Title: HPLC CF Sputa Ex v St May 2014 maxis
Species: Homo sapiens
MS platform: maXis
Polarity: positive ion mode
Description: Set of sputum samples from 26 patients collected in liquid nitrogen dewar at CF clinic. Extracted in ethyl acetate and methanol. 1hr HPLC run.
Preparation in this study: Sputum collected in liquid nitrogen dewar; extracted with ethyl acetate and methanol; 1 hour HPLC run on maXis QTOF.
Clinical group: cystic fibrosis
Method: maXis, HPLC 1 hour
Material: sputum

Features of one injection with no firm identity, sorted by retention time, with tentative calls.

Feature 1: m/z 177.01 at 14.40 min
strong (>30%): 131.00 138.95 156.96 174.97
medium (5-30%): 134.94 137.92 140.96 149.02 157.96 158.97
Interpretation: Reads as inorganic or metal-containing ion.

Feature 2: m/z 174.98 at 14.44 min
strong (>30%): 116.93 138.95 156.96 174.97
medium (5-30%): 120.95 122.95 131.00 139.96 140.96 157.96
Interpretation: Reads as inorganic or metal-containing ion.

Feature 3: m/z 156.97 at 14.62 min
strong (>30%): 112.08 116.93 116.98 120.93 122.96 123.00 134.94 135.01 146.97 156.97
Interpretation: Reads as inorganic or metal-containing ion.

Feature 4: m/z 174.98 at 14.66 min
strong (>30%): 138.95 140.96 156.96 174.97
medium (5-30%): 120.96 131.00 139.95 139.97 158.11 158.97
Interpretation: Reads as inorganic or metal-containing ion.

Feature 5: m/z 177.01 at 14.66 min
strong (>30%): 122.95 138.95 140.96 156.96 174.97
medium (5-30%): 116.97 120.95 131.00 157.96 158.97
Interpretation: Reads as inorganic or metal-containing ion.

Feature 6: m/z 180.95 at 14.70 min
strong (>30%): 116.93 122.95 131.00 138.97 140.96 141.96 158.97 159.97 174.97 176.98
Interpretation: Reads as inorganic or metal-containing ion.

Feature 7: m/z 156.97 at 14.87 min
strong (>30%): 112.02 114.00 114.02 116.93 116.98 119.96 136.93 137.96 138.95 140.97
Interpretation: Reads as inorganic or metal-containing ion.

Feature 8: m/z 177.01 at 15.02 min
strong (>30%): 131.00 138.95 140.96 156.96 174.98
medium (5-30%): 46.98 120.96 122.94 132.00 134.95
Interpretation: Reads as inorganic or metal-containing ion.

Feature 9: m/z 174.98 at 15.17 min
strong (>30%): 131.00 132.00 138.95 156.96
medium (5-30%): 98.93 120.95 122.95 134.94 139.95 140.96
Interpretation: Reads as inorganic or metal-containing ion.

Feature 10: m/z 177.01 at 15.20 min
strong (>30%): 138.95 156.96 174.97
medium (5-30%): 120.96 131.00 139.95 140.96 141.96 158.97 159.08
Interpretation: Reads as inorganic or metal-containing ion.

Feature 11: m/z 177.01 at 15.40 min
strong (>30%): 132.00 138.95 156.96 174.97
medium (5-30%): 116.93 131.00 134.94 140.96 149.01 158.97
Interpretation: Reads as inorganic or metal-containing ion.

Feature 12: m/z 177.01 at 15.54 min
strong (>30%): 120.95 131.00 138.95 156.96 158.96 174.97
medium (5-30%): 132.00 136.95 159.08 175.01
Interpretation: Reads as inorganic or metal-containing ion.

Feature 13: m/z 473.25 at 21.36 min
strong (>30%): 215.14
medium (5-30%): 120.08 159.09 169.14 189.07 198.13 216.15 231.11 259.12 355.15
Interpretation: Best ion formula, uncertain: C24H33N4O6+. This spectrum alone may not be enough to confirm it.

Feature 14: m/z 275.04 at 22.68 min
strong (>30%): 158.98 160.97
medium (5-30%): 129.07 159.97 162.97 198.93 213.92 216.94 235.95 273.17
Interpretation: Reads as inorganic or metal-containing ion.

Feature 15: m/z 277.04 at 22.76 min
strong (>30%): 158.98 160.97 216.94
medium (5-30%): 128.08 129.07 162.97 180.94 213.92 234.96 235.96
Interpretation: Best ion formula, uncertain: C10H14ClN2O3S+.

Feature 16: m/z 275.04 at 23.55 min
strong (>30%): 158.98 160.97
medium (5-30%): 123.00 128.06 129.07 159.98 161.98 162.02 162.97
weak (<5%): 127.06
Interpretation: Best ion formula, uncertain: C16H13Cl2+.

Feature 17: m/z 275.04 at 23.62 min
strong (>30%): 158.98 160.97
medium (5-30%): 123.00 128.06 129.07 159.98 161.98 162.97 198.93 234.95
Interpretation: Best ion formula, uncertain: C16H13Cl2+.

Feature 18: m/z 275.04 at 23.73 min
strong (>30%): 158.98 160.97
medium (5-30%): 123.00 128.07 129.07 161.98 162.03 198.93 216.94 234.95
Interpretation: Reads as inorganic or metal-containing ion.

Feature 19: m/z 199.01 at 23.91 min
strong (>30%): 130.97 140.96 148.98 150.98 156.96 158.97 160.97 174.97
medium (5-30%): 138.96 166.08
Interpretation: Reads as inorganic or metal-containing ion.

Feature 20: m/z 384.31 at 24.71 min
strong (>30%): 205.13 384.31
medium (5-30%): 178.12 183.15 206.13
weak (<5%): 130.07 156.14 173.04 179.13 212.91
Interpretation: Best ion formula, uncertain: C20H43NNaO4+. This ion alone may not settle the call.

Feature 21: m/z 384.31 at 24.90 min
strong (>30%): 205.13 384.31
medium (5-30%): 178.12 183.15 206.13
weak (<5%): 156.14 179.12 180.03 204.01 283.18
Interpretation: Composition C20H43NNaO4+; not identified further. This ion alone may not settle the call.

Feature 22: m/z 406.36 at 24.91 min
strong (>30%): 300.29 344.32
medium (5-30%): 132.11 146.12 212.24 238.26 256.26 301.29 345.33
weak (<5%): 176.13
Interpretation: [M+H]+ of C22H47NO5; a weak lead is CCCCCCCCCCCCN(CCOCCO)CCOCCOCCO or something close to it.
Structure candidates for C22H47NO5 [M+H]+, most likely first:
  CCCCCCCCCCCCN(CCOCCO)CCOCCOCCO, p=64%
  not listed, p=36%

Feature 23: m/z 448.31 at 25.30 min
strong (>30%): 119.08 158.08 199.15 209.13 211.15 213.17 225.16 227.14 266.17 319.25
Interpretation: Best ion formula, uncertain: C26H42NO5+. This ion alone may not settle the call.

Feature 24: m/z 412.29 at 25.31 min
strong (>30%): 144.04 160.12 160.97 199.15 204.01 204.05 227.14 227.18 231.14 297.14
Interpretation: Composition C26H38NO3+; not identified further. Possibly formed in the source.

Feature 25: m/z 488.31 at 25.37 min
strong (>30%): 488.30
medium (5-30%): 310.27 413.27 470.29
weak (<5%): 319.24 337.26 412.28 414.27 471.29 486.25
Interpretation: Composition C26H43NNaO6+; not identified further. A better scan would help confirm this.

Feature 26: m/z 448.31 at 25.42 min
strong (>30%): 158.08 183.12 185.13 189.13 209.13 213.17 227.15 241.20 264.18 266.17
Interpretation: Best ion formula, uncertain: C26H42NO5+. This ion alone may not settle the call.

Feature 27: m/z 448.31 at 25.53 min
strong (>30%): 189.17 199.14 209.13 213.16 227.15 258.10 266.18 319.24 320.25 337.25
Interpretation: Best ion formula, uncertain: C26H42NO5+. This ion alone may not settle the call.

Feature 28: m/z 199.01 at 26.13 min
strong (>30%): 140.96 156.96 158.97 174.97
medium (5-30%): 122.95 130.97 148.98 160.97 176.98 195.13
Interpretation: Reads as inorganic or metal-containing ion.

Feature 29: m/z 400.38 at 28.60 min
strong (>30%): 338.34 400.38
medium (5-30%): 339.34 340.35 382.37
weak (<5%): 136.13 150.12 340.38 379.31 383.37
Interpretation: [M+H]+ of C24H49NO3; a weak lead is CCCCCCCCC=CCCCCCCCCN(CCO)CCOCCO or something close to it. A better scan would help confirm this.
Structure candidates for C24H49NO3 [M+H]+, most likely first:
  CCCCCCCCC=CCCCCCCCCN(CCO)CCOCCO, p=54%
  not listed, p=46%

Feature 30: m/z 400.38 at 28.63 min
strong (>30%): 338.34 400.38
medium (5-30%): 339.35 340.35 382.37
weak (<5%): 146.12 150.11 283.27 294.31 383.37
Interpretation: [M+H]+ of C24H49NO3; a weak lead is CCCCCCCCC=CCCCCCCCCN(CCO)CCOCCO or something close to it. A better scan would help confirm this.
Structure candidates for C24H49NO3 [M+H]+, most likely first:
  CCCCCCCCC=CCCCCCCCCN(CCO)CCOCCO, p=59%
  not listed, p=41%
